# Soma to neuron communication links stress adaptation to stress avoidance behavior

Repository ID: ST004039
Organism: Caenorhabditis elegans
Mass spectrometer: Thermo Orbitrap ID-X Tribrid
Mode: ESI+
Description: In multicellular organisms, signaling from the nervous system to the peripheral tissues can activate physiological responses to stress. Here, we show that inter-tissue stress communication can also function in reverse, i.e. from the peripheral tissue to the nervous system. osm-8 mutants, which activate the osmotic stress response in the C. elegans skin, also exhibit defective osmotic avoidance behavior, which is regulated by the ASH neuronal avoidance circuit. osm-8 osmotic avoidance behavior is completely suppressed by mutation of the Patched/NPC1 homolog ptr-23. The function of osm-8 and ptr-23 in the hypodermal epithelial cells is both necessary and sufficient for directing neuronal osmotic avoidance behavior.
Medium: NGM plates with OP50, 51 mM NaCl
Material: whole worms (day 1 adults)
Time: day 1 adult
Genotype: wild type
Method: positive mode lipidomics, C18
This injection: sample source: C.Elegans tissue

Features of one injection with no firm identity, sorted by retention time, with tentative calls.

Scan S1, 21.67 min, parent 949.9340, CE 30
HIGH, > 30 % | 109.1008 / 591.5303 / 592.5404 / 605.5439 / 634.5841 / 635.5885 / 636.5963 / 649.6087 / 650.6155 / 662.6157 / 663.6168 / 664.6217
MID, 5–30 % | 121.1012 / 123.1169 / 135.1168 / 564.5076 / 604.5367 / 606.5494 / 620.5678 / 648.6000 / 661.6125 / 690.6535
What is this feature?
Low-mass fragments fit 135.1168 C10H15+, 123.1169 C9H15+, 121.1012 C9H13+, 109.1008 C8H13+. The spectrum may be mixed.

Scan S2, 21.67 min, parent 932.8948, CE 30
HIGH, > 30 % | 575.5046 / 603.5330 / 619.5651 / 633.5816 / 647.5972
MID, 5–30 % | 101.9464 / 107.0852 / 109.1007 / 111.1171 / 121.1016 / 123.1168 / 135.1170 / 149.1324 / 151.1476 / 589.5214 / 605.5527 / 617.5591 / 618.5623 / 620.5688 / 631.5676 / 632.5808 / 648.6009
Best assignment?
Low-mass fragments fit 151.1476 C11H19+, 149.1324 C11H17+, 135.1170 C10H15+, 123.1168 C9H15+, 111.1171 C8H15+, 109.1007 C8H13+, 107.0852 C8H11+. The spectrum may be mixed.

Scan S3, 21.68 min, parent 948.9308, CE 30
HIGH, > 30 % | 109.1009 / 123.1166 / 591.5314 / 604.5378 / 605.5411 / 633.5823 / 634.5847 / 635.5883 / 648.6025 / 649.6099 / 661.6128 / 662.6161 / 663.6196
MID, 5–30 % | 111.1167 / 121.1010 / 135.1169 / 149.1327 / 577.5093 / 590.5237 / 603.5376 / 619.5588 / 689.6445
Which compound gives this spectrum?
Low-mass fragments fit 135.1169 C10H15+, 123.1166 C9H15+, 121.1010 C9H13+, 111.1167 C8H15+, 109.1009 C8H13+. The spectrum may be mixed.

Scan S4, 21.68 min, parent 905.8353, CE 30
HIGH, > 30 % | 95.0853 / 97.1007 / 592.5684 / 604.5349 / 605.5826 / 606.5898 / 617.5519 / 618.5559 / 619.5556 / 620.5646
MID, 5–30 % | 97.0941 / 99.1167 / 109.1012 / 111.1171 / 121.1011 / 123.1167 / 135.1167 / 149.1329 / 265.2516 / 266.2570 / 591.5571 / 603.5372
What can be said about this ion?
Best ion formula, uncertain: C57H110NO6+. The selected precursor is its M+1 isotope peak. The spectrum may be mixed.

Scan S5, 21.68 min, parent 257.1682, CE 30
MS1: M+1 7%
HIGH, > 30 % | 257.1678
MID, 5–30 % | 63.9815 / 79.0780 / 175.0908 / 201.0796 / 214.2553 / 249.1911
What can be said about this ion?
Ion formula C13H25N2OS+; adduct and structure open. This scan alone may not settle the call.

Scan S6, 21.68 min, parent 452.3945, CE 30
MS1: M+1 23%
HIGH, > 30 % | 89.0593 / 133.0856 / 177.1128 / 239.1484 [C10H23O6+]
MID, 5–30 % | 85.0995 / 136.8784 / 251.2014
What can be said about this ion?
Likely CCCCCCCCCCCCCCOCCOCCOCCOCCOCCO or a close isomer (C24H50O6, [M+NH4]+). Likely class: Organooxygen compounds. Confidence 0.72.
Chance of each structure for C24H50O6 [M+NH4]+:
CCCCCCCCCCCCCCOCCOCCOCCOCCOCCO 0.72
not listed 0.28

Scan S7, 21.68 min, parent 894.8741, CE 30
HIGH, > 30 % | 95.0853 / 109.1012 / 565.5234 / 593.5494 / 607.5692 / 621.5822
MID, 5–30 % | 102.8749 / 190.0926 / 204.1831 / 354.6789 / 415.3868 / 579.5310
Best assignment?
Best ion formula, uncertain: C57H114NO5+. The selected precursor is its M+2 isotope peak. The spectrum may be mixed.

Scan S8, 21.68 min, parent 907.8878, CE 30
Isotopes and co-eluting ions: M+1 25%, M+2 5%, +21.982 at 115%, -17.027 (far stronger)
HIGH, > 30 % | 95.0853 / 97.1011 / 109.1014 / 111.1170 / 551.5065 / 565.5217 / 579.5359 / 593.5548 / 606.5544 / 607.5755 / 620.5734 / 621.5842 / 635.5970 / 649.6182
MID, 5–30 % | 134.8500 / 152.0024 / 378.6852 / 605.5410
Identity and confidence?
Best ion formula, uncertain: C58H116NO5+. The selected precursor is its M+1 isotope peak.

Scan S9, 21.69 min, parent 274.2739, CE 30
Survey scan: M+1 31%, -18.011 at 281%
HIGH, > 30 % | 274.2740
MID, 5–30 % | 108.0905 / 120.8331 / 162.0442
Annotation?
Best ion formula, uncertain: C16H36NO2+. This ion alone may not settle the call.

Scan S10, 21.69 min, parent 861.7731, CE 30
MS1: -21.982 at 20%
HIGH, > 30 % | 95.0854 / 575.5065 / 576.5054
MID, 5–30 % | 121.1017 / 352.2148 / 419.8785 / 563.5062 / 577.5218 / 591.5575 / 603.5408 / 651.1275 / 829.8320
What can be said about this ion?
Ion formula C54H102NO6+; adduct and structure open. The selected precursor is its M+1 isotope peak.

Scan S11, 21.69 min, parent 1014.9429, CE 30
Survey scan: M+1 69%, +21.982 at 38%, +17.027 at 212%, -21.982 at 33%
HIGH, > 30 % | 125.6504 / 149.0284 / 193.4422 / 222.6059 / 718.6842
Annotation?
Ion formula C65H124NO6+; adduct and structure open. This scan alone may not settle the call. Some main peaks are unassigned, so the spectrum may be mixed.

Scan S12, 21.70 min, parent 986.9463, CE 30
HIGH, > 30 % | 109.1009 [C8H13+] / 615.5327 / 673.6124 [C44H81O4+] / 689.6448 [C45H85O4+]
MID, 5–30 % | 111.1167 [C8H15+] / 121.1007 [C9H13+] / 123.1165 [C9H15+] / 135.1167 [C10H15+] / 137.1321 [C10H17+] / 149.1323 [C11H17+] / 163.1474 [C12H19+] / 587.5042 / 601.5183 / 617.5538 / 629.5508 / 643.5647 / 645.5820 [C42H77O4+] / 659.5947 [C43H79O4+] / 661.6108 [C43H81O4+] / 674.6139 / 687.6257 [C45H83O4+] / 701.6428 [C46H85O4+]
Best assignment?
Best ion formula, uncertain: C64H124NO5+. This ion alone may not settle the call. Confidence 0.60. The spectrum may be mixed.

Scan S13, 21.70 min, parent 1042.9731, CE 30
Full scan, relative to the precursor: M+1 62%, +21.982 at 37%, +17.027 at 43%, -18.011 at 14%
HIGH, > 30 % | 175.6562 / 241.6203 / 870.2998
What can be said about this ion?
Best ion formula, uncertain: C67H128NO6+. This scan alone may not settle the call. Some main peaks are unassigned, so the spectrum may be mixed.

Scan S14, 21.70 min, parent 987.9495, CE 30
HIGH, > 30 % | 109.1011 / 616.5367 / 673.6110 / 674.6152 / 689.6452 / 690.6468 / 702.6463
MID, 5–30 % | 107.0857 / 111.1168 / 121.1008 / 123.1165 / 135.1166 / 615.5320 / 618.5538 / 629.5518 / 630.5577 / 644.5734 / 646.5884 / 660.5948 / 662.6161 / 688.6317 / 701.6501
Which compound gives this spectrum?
Low-mass fragments fit 135.1166 C10H15+, 123.1165 C9H15+, 121.1008 C9H13+, 111.1168 C8H15+, 109.1011 C8H13+, 107.0857 C8H11+. The spectrum may be mixed.

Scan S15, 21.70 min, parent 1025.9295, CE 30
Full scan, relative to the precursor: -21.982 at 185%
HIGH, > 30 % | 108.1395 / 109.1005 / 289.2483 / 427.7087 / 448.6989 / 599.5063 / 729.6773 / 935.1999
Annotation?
Ion formula C66H122NO6+; adduct and structure open. The selected precursor is its M+1 isotope peak.
